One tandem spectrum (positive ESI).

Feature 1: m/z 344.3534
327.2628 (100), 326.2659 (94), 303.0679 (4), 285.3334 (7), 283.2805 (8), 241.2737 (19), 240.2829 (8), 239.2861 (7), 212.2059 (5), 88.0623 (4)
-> Tentative composition C21H46NO2+. This scan alone may not settle the call. Some main peaks are unassigned, so the spectrum may be mixed. Retention 11.1 min.

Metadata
Source: Homo sapiens
Mass spectrometer: LTQ Orbitrap Velos
Preparation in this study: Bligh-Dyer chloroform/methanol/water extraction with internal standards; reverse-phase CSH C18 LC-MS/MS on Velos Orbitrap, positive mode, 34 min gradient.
Material: cells
Treatment: viral protein ORF3a plasmid
Strain: HEK293T
Time: 48 h
Project: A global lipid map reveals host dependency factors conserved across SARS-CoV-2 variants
